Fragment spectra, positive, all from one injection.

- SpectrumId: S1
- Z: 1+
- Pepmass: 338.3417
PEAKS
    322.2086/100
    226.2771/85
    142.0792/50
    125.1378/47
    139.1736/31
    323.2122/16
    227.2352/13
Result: The ion is C22H44NO+. This scan alone may not settle the call. Much of the strong signal is not assigned to this ion. Retention time: 2410 s.

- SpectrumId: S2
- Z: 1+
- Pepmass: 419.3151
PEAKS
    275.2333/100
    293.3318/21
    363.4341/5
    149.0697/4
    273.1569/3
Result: The ion is C26H43O4+. This scan alone may not settle the call. Much of the strong signal is not assigned to this ion. Retention time: 2398 s.

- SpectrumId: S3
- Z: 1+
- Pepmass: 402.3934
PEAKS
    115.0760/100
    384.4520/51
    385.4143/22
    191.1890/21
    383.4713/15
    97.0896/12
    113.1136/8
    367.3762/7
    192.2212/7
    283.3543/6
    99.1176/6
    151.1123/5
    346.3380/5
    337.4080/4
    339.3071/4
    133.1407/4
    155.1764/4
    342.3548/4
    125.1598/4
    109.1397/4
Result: Best ion formula, uncertain: C24H52NO3+. Estimated probability 0.62. Retention time: 2394 s.
Peak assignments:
- 151.1123 = C10H15O+
- 115.0760 = C6H11O2+
- 99.1176 = C7H15+

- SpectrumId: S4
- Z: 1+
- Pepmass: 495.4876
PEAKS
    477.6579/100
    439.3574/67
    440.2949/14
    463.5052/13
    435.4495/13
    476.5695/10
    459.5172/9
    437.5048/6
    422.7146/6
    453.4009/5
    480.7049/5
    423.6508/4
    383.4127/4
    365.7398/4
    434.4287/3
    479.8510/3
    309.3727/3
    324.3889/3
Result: Best ion formula, uncertain: C31H63N2O2+. This scan alone may not settle the call. Retention time: 2387 s.

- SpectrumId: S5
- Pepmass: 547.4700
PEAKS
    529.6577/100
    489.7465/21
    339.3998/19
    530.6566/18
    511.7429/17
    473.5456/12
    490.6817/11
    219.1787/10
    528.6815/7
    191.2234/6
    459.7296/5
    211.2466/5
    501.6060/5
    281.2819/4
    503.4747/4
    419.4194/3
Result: The ion is C35H63O4+. This scan alone may not settle the call. Retention time: 2386 s.

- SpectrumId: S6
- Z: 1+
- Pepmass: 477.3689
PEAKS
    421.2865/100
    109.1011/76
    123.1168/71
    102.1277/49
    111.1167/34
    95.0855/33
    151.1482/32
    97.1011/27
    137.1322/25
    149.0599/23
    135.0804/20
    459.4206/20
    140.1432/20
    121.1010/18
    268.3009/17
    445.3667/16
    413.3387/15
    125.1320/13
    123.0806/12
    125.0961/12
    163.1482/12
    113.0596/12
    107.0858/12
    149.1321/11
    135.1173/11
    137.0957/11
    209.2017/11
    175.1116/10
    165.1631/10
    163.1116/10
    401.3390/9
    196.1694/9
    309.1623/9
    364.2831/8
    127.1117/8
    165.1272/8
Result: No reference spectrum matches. Formula: undetermined. Low-mass fragments fit 163.1482 C12H19+, 151.1482 C11H19+, 149.1321 C11H17+, 140.1432 C9H18N+, 137.1322 C10H17+, 135.1173 C10H15+, 125.1320 C9H17+, 123.1168 C9H15+, 121.1010 C9H13+, 111.1167 C8H15+, 109.1011 C8H13+, 107.0858 C8H11+, 102.1277 C6H16N+, 97.1011 C7H13+, 95.0855 C7H11+. Retention time: 2388 s.

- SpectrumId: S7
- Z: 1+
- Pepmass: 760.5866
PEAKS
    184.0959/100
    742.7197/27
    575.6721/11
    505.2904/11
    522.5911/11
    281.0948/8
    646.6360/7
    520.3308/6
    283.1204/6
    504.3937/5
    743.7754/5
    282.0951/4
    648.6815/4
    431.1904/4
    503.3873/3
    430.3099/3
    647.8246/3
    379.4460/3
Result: Best ion formula, uncertain: C42H83NO8P+. This scan alone may not settle the call. Estimated probability 0.78. Retention time: 2407 s.
Peak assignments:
- 505.2904 = C25H46O8P+
- 184.0959 = C9H14NO3+

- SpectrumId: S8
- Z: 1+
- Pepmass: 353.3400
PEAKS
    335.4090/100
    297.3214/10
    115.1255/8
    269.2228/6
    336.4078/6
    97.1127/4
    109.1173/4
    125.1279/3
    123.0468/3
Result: The ion is C23H45O2+. This scan alone may not settle the call. Much of the strong signal is not assigned to this ion. Retention time: 2407 s.

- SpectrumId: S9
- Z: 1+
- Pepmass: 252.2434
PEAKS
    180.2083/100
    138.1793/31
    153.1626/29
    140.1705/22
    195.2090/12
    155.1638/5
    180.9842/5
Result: The ion is C15H30N3+. This scan alone may not settle the call. Much of the strong signal is not assigned to this ion. Retention time: 2412 s.

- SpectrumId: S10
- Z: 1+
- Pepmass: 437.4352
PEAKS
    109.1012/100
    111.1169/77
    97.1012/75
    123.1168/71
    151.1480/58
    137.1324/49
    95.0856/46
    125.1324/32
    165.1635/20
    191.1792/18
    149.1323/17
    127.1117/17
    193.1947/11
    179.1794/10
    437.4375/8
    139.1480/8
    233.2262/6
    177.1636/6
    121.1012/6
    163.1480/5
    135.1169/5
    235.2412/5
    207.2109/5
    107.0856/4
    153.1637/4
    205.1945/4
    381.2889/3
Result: C29H57O2+; most likely C29H56O2 as [M+H]+. No structure assigned. Estimated probability 0.86. Retention time: 2409 s.
Peak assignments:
- 437.4375 = precursor
- 235.2412 = C17H31+
- 233.2262 = C17H29+
- 207.2109 = C15H27+
- 193.1947 = C14H25+
- 191.1792 = C14H23+
- 179.1794 = C13H23+
- 177.1636 = C13H21+
- 165.1635 = C12H21+
- 163.1480 = C12H19+
- 151.1480 = C11H19+
- 149.1323 = C11H17+
- 139.1480 = C10H19+
- 137.1324 = C10H17+
- 135.1169 = C10H15+
- 127.1117 = C8H15O+
- 125.1324 = C9H17+
- 123.1168 = C9H15+
- 121.1012 = C9H13+
- 111.1169 = C8H15+
- 109.1012 = C8H13+
- 97.1012 = C7H13+
- 95.0856 = C7H11+

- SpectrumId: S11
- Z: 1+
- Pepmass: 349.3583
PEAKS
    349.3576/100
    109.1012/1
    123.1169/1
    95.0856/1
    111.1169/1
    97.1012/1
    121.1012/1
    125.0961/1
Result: Best ion formula, uncertain: C23H45N2+. Estimated probability 0.73. Retention time: 2381 s.
Peak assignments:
- 349.3576 = precursor
- 123.1169 = C9H15+
- 121.1012 = C9H13+
- 111.1169 = C8H15+
- 109.1012 = C8H13+
- 97.1012 = C7H13+
- 95.0856 = C7H11+

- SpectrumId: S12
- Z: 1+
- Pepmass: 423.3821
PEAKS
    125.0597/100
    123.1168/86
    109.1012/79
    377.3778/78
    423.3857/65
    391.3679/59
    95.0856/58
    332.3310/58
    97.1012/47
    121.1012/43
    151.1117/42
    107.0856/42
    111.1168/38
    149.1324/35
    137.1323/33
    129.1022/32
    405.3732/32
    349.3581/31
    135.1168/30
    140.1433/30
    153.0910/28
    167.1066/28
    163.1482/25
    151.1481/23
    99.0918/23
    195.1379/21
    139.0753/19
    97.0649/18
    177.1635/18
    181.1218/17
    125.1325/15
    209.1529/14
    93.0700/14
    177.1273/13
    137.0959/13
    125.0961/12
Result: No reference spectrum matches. Formula: undetermined. Precursor loses H2O to 405.3732, CH2O2 to 377.3778. Low-mass fragments fit 163.1482 C12H19+, 151.1481 C11H19+, 149.1324 C11H17+, 140.1433 C9H18N+, 137.1323 C10H17+, 135.1168 C10H15+, 125.1325 C9H17+, 123.1168 C9H15+, 121.1012 C9H13+, 111.1168 C8H15+, 109.1012 C8H13+, 107.0856 C8H11+, 99.0918 C5H11N2+, 97.1012 C7H13+, 95.0856 C7H11+, 93.0700 C7H9+. Retention time: 2404 s.

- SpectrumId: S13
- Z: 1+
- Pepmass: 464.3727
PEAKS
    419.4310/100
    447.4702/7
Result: Best ion formula, uncertain: C28H50NO4+. Much of the strong signal is not assigned to this ion. Retention time: 2390 s.

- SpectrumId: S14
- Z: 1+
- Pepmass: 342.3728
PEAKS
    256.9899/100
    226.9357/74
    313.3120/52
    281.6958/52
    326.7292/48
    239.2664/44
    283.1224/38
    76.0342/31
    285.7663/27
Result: The ion is C22H48NO+. This scan alone may not settle the call. Much of the strong signal is not assigned to this ion. Retention time: 2396 s.

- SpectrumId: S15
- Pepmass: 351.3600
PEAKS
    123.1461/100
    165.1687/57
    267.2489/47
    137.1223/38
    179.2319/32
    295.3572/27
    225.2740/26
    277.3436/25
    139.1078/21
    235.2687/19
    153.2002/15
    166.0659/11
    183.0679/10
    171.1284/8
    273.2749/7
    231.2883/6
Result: Best ion formula, uncertain: C24H47O+. This scan alone may not settle the call. Much of the strong signal is not assigned to this ion. Retention time: 2395 s.

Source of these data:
Organism or sample type: Homo sapiens
Acquired on: LTQ Orbitrap Velos
Treatment: icMERS-CoV infection
Material: primary human airway epithelial cells
Time: 36 h
Method: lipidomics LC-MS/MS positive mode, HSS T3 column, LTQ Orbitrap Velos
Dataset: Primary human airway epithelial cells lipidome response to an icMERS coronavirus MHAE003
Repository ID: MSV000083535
